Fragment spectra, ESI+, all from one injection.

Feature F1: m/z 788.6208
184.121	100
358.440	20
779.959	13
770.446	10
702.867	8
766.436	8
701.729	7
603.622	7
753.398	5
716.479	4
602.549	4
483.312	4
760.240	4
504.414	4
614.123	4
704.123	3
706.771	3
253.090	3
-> Best ion formula, uncertain: C44H87NO8P+. Much of the strong signal is not assigned to this ion. RT = 1.0 min

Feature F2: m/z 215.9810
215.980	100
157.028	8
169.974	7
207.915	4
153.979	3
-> Reads as inorganic or metal-containing ion. Estimated probability 0.65. RT = 2.5 min

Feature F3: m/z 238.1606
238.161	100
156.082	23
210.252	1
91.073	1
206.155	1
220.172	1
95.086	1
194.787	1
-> Fragment formulas: 156.082 C11H10N+, 95.086 C7H11+. Best ion formula, uncertain: C17H20N+. Estimated probability 0.74. RT = 3.0 min

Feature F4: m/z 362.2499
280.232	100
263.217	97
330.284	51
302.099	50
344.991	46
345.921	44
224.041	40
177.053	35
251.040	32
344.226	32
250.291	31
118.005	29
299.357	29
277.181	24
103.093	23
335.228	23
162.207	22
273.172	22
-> Best ion formula, uncertain: C25H32NO+. This scan alone may not settle the call. Much of the strong signal is not assigned to this ion. RT = 3.4 min

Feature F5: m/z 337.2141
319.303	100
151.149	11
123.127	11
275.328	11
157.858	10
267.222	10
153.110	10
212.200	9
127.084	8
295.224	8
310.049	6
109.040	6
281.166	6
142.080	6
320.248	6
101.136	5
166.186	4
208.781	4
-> Fragments with one fitting formula: 151.149 C11H19+, 109.040 C5H5N2O+. No formula scored well. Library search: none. RT = 6.2 min

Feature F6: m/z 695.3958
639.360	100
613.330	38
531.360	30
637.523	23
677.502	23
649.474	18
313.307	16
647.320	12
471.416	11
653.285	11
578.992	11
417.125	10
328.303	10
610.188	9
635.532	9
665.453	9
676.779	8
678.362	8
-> Assigned ions: 639.360 C38H47N4O5+, 613.330 C38H41N6O2+. Best ion formula, uncertain: C40H51N6O5+. Estimated probability 0.61. RT = 8.4 min

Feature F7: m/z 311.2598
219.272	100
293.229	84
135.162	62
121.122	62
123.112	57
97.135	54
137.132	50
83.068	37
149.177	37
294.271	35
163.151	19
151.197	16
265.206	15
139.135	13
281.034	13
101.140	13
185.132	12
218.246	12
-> Ion formula C19H35O3+; adduct and structure open. This scan alone may not settle the call. Much of the strong signal is not assigned to this ion. RT = 14.3 min

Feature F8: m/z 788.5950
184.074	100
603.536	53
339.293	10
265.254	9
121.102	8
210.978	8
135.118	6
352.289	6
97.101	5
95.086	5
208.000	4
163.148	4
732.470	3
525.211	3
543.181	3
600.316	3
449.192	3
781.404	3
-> Fragments with one fitting formula: 135.118 C10H15+, 121.102 C9H13+. No formula scored well. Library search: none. RT = 17.2 min

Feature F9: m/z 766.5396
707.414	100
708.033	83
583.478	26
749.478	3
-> Best ion formula, uncertain: C41H78NNaO8P+. Much of the strong signal is not assigned to this ion. RT = 17.9 min

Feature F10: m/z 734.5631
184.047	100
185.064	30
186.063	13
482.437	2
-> Tentative formulas, best first: C40H80NO8S+ 0.08. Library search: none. RT = 19.0 min

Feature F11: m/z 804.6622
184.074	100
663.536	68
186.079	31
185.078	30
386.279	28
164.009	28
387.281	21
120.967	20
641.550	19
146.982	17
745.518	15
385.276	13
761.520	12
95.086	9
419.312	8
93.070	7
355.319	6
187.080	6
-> Fragments with one fitting formula: 95.086 C7H11+, 93.070 C7H9+. No formula scored well. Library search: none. RT = 21.7 min

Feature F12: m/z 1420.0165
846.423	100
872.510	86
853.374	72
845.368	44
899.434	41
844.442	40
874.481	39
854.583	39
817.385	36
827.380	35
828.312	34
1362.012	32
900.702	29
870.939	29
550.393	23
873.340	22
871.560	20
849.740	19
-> Best ion formula, uncertain: C77H146NO17P2+. The selected precursor is its M+1 isotope peak. RT = 25.4 min

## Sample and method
Sample origin: Homo sapiens
Acquired on: LTQ Orbitrap Velos
Study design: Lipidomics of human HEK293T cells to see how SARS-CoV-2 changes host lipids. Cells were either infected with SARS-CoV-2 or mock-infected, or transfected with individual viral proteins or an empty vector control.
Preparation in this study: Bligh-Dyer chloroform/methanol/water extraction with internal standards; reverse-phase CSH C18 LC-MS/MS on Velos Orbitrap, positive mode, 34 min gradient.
Sample: treatment: viral protein NSP2 plasmid; time: 48 h; material: cells; strain: HEK293T
Study: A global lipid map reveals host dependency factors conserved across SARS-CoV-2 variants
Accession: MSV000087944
